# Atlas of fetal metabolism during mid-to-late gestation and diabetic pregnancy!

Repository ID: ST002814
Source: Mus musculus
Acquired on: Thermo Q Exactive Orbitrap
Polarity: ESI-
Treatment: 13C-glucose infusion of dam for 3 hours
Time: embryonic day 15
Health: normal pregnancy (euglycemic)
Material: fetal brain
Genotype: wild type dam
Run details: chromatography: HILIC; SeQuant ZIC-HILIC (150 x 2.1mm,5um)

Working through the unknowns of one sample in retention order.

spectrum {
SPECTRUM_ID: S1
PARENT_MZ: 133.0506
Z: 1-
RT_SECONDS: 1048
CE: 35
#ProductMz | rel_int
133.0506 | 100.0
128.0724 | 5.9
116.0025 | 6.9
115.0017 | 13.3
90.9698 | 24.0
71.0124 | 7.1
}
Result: Best ion formula, uncertain: C5H9O4-.

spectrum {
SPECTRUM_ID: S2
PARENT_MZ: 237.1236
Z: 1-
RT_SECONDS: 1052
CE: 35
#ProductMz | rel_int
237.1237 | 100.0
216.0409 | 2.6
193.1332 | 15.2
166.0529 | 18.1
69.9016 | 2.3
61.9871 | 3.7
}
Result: Best ion formula, uncertain: C12H17N2O3-. A better scan would help confirm this.

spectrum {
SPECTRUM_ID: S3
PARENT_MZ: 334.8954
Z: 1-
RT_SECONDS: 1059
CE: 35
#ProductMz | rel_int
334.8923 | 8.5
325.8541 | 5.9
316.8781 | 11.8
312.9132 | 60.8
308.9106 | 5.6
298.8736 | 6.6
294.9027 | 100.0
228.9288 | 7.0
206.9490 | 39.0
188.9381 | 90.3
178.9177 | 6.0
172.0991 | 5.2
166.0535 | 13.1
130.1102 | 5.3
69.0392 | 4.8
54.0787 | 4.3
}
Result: Likely inorganic or metal-containing ion. Confidence 0.80.

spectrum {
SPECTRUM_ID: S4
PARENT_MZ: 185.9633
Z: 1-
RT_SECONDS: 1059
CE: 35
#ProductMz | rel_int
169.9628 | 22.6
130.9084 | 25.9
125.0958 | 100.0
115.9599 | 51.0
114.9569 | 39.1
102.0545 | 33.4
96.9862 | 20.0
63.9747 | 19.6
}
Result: Likely inorganic or metal-containing ion. A better scan would help confirm this. Confidence 0.78.

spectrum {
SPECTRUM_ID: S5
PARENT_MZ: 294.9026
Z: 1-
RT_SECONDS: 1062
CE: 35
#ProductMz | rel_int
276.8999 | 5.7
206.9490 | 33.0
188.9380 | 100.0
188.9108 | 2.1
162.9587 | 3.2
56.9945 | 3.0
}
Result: Likely inorganic or metal-containing ion. Confidence 0.80.

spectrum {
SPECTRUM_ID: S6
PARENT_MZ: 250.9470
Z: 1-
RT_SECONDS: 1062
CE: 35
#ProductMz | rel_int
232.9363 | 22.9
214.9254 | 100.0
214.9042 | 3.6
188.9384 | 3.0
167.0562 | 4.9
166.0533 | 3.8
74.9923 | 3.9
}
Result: Likely inorganic or metal-containing ion. Confidence 0.80.

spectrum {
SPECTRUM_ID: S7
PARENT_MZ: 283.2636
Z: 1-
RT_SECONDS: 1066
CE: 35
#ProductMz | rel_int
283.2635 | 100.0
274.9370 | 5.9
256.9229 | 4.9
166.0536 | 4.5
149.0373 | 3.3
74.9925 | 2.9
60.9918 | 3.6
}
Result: Best ion formula, uncertain: C18H35O2-.

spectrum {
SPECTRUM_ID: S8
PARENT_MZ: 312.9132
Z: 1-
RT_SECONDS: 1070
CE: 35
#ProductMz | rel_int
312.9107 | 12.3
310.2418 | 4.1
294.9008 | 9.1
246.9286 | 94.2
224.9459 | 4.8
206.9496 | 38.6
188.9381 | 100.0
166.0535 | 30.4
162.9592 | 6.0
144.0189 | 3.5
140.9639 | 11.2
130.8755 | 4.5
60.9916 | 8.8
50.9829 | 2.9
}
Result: Likely inorganic or metal-containing ion. Confidence 0.80.
